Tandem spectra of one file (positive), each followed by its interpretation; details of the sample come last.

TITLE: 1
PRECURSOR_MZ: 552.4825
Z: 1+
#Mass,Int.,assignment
57.070,6,C4H9+
71.085,20,C5H11+
85.101,17,C6H13+
89.059,100,
97.100,7,C7H13+
107.070,10,C4H11O3+
130.086,7,
133.085,85,
177.111,22,
283.174,12,C12H27O7+
//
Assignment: Tentatively CCCCCCCCCCCCCCCCCCOCCOCCOCCOCCOCCOCCO or a related isomer (C30H62O7, [M+NH4]+). Likely class: Organooxygen compounds. Eluted at 728 s.
Structure candidates for C30H62O7 [M+NH4]+, most likely first: CCCCCCCCCCCCCCCCCCOCCOCCOCCOCCOCCOCCO (0.65) | not listed (0.35)

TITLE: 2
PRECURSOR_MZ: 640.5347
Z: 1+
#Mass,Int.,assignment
57.069,7,C4H9+
71.085,18,C5H11+
85.101,21,C6H13+
89.059,100,
97.101,7,C7H13+
107.070,8,C4H11O3+
117.090,6,C6H13O2+
130.086,7,
133.085,91,
177.111,22,
//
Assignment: Tentatively CCCCCCCCCCCCCCCCCCOCCOCCOCCOCCOCCOCCOCCOCCO or a related isomer (C34H70O9, [M+NH4]+). Eluted at 724 s.
Structure candidates for C34H70O9 [M+NH4]+, most likely first: CCCCCCCCCCCCCCCCCCOCCOCCOCCOCCOCCOCCOCCOCCO (0.60) | not listed (0.40)

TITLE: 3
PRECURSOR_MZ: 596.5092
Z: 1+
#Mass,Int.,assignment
57.069,8,C4H9+
71.085,16,C5H11+
85.101,21,C6H13+
89.059,100,
97.101,7,C7H13+
107.070,8,C4H11O3+
111.116,5,C8H15+
130.086,8,
133.085,85,
177.112,22,
//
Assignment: C32H70NO8+; most likely C32H66O8 as [M+NH4]+. No structure assigned. Eluted at 727 s.
Structure candidates for C32H66O8 [M+NH4]+, most likely first: CCCCCCCCCCCCCCCCCCOCCOCCOCCOCCOCCOCCOCCO (0.49) | not listed (0.51)

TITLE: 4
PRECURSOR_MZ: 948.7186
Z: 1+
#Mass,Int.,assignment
83.085,7,C6H11+
85.100,15,C6H13+
87.044,15,C4H7O2+
89.059,100,C4H9O2+
107.069,5,C4H11O3+
117.091,16,C6H13O2+
133.085,82,C6H13O3+
177.112,20,C8H17O4+
310.666,6,
385.176,8,
//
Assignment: C48H102NO16+; most likely C48H98O16 as [M+NH4]+. No structure assigned. Eluted at 717 s.
Structure candidates for C48H98O16 [M+NH4]+, most likely first: CCCCCCCCCCCCCCCCCCOCCOCCOCCOCCOCCOCCOCCOCCOCCOCCOCCOCCOCCOCCOCCO (0.48) | not listed (0.52)

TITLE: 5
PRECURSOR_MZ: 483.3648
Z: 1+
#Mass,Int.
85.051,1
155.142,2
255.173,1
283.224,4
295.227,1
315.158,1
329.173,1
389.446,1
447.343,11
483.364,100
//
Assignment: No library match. Formula: undetermined. Losses from the precursor: 2 H2O to 447.343. Small ions: 155.142 C10H19O+. Eluted at 686 s.

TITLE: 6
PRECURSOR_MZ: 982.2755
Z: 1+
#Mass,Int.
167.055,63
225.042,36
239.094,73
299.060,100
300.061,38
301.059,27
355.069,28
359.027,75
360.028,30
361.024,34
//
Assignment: Reads as siloxane background ion. Eluted at 767 s.

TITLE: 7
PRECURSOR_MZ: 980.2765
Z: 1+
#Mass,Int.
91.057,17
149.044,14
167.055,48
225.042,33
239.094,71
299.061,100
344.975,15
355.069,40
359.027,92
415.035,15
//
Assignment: Reads as siloxane background ion. Eluted at 745 s.

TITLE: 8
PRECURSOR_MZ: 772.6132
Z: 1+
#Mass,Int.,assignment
57.069,8,C4H9+
71.085,19,C5H11+
85.101,20,C6H13+
87.043,10,C4H7O2+
89.059,100,C4H9O2+
97.101,8,C7H13+
117.090,10,C6H13O2+
130.086,8,
133.085,80,C6H13O3+
177.111,23,C8H17O4+
//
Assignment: Tentatively CCCCCCCCCCCCCCCCCCOCCOCCOCCOCCOCCOCCOCCOCCOCCOCCOCCO or a related isomer (C40H82O12, [M+NH4]+). Likely class: Organooxygen compounds. Eluted at 721 s.
Structure candidates for C40H82O12 [M+NH4]+, most likely first: CCCCCCCCCCCCCCCCCCOCCOCCOCCOCCOCCOCCOCCOCCOCCOCCOCCO (0.57) | not listed (0.43)

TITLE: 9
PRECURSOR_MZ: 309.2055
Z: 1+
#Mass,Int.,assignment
85.028,16,C4H5O2+
115.038,33,C5H7O3+
165.054,15,C9H9O3+
175.112,14,C12H15O+
193.122,14,C12H17O2+
203.106,18,
221.117,100,C13H17O3+ (C5H12O lost)
253.143,71,C14H21O4+ (C4H8 lost)
263.127,14,
291.125,14,
//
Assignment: Best ion formula, uncertain: C18H29O4+. Eluted at 905 s.

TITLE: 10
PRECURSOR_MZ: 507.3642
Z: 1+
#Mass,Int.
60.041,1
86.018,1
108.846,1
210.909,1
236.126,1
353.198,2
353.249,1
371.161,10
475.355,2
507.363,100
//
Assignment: Best ion formula, uncertain: C28H52NaO6+. A better scan would help confirm this. Eluted at 704 s.

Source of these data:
Source given for the study: environmental samples
Instrument: Q Exactive
Setting: GOSHIP cruise, Pacific, deep water (>500 m)
Material: deep seawater dissolved organic matter
Title: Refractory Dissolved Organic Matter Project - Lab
